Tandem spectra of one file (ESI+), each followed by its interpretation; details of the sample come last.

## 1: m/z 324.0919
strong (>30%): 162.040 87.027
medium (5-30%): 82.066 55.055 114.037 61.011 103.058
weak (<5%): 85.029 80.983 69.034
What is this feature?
Tentative composition C12H22NO5S2+. (p = 0.56). Eluted at 7.1 min.
Assigned peaks: 55.055 C4H7+; 61.011 C2H5S+; 69.034 C4H5O+; 80.983 CH5S2+; 82.066 C5H8N+; 85.029 C4H5O2+; 87.027 C4H7S+; 103.058 C5H11S+; 114.037 C5H8NS+
Chance of each structure for C12H23NO6S2 [M+H-H2O]+: 6% 4-(methylthio)butyldesulfoglucosinolate, CSCCCCC(=NO)SC1OC(CO)C(O)C(O)C1O; 4% C[S+]([O-])CCCCC(=N)SC1OC(CO)C(O)C(O)C1O; 90% not listed

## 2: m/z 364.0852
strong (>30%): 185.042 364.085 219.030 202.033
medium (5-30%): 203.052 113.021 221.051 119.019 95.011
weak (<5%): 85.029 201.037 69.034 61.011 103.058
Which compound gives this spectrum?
[M+Na]+ of C12H23NO6S2; a weak lead is 4-(methylthio)butyldesulfoglucosinolate, CSCCCCC(=NO)SC1OC(CO)C(O)C(O)C1O or something close to it. Likely class: Organooxygen compounds. (p = 0.51). Eluted at 7.1 min.
Assigned peaks: 61.011 C2H5S+; 69.034 C4H5O+; 85.029 C4H5O2+; 95.011 C3H4NaO2+; 103.058 C5H11S+; 113.021 C3H6NaO3+; 201.037 C6H10NaO6+; 203.052 C6H12NaO6+; 219.030 C6H12NaO5S+; 364.085 C12H23NNaO6S2+ (precursor)
Chance of each structure for C12H23NO6S2 [M+Na]+: 32% 4-(methylthio)butyldesulfoglucosinolate, CSCCCCC(=NO)SC1OC(CO)C(O)C(O)C1O; 68% not listed

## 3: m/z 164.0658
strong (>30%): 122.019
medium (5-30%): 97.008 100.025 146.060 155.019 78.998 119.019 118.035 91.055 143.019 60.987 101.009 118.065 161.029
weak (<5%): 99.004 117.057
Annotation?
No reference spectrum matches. No formula scored well. Neutral losses: C3H6 to 122.019. Low-mass fragments fit 91.055 C7H7+. Eluted at 6.0 min.

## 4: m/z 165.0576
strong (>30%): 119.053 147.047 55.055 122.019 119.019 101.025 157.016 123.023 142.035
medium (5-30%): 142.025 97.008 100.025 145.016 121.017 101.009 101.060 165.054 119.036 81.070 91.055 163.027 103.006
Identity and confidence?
C6H13O3S+; most likely C6H12O3S as [M+H]+. No structure assigned. Some main peaks are unassigned, so the spectrum may be mixed. Eluted at 6.0 min.

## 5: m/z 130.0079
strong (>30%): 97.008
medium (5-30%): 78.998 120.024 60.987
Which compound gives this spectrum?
Likely aluminium adduct ion: AlC3H5NO3+. (p = 0.52). Eluted at 7.2 min.

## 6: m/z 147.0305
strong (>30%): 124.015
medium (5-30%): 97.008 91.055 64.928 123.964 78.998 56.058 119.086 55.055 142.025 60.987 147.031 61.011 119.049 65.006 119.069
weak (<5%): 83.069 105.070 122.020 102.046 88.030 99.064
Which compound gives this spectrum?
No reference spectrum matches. No formula scored well. Eluted at 7.5 min.

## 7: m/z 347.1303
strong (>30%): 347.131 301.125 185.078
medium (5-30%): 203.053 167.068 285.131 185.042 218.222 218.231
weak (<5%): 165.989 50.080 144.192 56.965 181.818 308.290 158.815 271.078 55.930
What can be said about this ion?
C13H24NaO9+; most likely C13H24O9 as [M+Na]+. No structure assigned. (p = 0.95). Eluted at 6.6 min.
Assigned peaks: 167.068 C7H12NaO3+; 185.042 C6H10NaO5+; 185.078 C7H14NaO4+; 203.053 C6H12NaO6+; 347.131 C13H24NaO9+ (precursor)
Chance of each structure for C13H24O9 [M+Na]+: 11% O=C(O)C(O)CCCCCOC1OC(CO)C(O)C(O)C1O (in silico); 89% not listed

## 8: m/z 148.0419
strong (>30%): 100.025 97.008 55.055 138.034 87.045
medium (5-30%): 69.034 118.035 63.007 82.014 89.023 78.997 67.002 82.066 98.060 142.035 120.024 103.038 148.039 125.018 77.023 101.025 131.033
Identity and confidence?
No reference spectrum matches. No formula scored well. Low-mass fragments fit 98.060 C5H8NO+, 87.045 C4H7O2+, 82.066 C5H8N+, 69.034 C4H5O+, 55.055 C4H7+. Eluted at 6.7 min.

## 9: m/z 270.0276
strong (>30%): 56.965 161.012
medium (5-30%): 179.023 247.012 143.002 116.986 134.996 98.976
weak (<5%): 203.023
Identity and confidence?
Likely calcium adduct ion: CaC9H12NO6+. (p = 0.91). Eluted at 6.7 min.

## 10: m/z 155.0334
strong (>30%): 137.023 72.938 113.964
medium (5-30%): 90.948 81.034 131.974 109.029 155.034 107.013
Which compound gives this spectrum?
[M+H]+ of C7H6O4; a weak lead is 2,5-dihydroxybenzoic acid, O=C(O)c1cc(O)ccc1O or something close to it. Some main peaks are unassigned, so the spectrum may be mixed. Eluted at 7.2 min.

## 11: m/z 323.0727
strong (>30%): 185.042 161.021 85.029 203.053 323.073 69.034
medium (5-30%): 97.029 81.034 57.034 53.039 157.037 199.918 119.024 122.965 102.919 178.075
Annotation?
[M+Na]+ of C13H16O8; a weak lead is Benzoic acid + 1O, O-Hex, O=C(O)c1ccccc1OC1OC(CO)C(O)C(O)C1O or something close to it. Likely class: Organooxygen compounds. (p = 0.53). Eluted at 7.1 min.
Assigned peaks: 53.039 C4H5+; 57.034 C3H5O+; 69.034 C4H5O+; 81.034 C5H5O+; 85.029 C4H5O2+; 97.029 C5H5O2+; 161.021 C7H6NaO3+; 185.042 C6H10NaO5+; 203.053 C6H12NaO6+; 323.073 C13H16NaO8+ (precursor)
Chance of each structure for C13H16O8 [M+Na]+: 7% Benzoic acid + 1O, O-Hex, O=C(O)c1ccccc1OC1OC(CO)C(O)C(O)C1O; 6% glucosyl salicylate, O=C(OC1OC(CO)C(O)C(O)C1O)c1ccccc1O; 87% not listed

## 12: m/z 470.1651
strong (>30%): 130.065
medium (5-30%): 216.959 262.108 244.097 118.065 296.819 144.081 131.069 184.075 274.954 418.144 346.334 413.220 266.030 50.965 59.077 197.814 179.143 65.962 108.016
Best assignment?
Tentative composition C21H28NO11+. (p = 0.83). Eluted at 7.6 min.
Assigned peaks: 118.065 C8H8N+; 130.065 C9H8N+; 144.081 C10H10N+; 179.143 C12H19O+; 184.075 C12H10NO+; 244.097 C14H14NO3+; 262.108 C14H16NO4+; 266.030 C11H8NO7+
Chance of each structure for C21H27NO11 [M+H]+: 16% O=C1OC(C(CO)OC2OC(CO)C(O)C(O)C2O)C(O)C1(O)Cc1c[nH]c2ccccc12; 5% O=C(Cc1c[nH]c2ccccc12)OC1C(O)C(O)C(OC2OCC(O)C(O)C2O)C(O)C1O; 79% not listed

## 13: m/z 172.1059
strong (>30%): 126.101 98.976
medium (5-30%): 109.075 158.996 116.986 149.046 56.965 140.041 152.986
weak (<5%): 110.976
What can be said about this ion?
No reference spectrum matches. No formula scored well. Neutral losses: CH2O2 to 126.101. Eluted at 6.0 min.

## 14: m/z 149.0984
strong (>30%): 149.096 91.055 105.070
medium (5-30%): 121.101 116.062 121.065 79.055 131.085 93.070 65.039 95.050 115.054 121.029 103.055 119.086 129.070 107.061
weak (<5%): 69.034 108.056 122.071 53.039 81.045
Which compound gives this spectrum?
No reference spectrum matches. No formula scored well. Low-mass fragments fit 105.070 C8H9+, 95.050 C6H7O+, 93.070 C7H9+, 91.055 C7H7+, 79.055 C6H7+, 69.034 C4H5O+, 65.039 C5H5+, 53.039 C4H5+. Possible markers: 91.055 (benzyl or tropylium). Eluted at 7.6 min.

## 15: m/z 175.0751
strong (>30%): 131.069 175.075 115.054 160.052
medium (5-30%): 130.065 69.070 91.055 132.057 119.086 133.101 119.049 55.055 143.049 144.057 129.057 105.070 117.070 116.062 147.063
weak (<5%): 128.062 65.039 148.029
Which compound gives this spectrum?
The ion is C11H11O2+. (p = 1.00). Eluted at 7.4 min.
Assigned peaks: 55.055 C4H7+; 65.039 C5H5+; 91.055 C7H7+; 105.070 C8H9+; 115.054 C9H7+; 117.070 C9H9+; 119.049 C8H7O+; 119.086 C9H11+; 132.057 C9H8O+•; 143.049 C10H7O+; 160.052 C10H8O2+•; 175.075 C11H11O2+ (precursor)

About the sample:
Organism or sample type: Arabidopsis thaliana
Instrument: Q Exactive
Preparation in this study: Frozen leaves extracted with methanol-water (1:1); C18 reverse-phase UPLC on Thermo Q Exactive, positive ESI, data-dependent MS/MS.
Genotype: sulfotransferase 2a mutant
Treatment: wounding
Time: 1 h after wounding
Material: leaves
Method: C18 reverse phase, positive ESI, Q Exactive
Extract: methanol-water (1:1)
Setting: ambient light
Title: Athaliana WT mutant 0-6h positive mode
